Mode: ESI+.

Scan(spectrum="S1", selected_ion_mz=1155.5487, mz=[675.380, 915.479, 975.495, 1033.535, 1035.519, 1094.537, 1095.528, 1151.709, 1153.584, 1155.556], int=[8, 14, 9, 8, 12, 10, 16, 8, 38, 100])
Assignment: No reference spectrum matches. No formula scored well. Losses from the precursor: C2H4O2 to 1095.528, C6H12O6 to 975.495. Eluted at 6.7 min.

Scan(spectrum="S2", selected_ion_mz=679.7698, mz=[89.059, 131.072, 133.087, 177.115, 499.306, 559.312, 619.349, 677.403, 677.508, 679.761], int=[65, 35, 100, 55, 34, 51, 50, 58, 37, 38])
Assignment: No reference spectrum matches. No formula scored well. Small ions: 89.059 C4H9O2+. Possible markers: 89.059 (polyethylene glycol unit). Eluted at 6.8 min.

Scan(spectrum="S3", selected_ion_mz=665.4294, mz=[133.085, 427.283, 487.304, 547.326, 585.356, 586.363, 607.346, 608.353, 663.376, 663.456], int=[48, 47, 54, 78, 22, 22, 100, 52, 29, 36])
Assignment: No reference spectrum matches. No formula scored well. Eluted at 6.8 min.

Scan(spectrum="S4", selected_ion_mz=1097.5452, mz=[797.452, 915.499, 917.482, 977.506, 1035.561, 1037.524, 1093.575, 1094.548, 1095.570, 1097.553], int=[10, 8, 9, 10, 9, 22, 7, 7, 33, 100], label=["", "", "", "", "C52H84NaO19+ (loss of CH2O3)", "", "", "", "", "precursor"])
Assignment: Tentative composition C53H86NaO22+. This scan alone may not settle the call. Confidence 0.69. Eluted at 7.0 min.

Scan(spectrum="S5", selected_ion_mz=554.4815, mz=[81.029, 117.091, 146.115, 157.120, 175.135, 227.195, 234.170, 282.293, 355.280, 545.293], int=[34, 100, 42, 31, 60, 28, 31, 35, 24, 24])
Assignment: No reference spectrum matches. No formula scored well. Eluted at 8.8 min.

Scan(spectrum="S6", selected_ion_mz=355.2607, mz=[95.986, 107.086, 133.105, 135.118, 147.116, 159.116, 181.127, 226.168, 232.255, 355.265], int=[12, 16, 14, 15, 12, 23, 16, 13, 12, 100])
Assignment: Tentative composition C24H35O2+. This scan alone may not settle the call. Eluted at 9.5 min.

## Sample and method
Organism or sample type: Homo sapiens
Acquired on: maXis impact HD
Material: stool (fecal swab)
Method: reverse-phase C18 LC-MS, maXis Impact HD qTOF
Extract: 90% ethanol-water
Dataset: American Gut Phase 1 - Metabolomics
Repository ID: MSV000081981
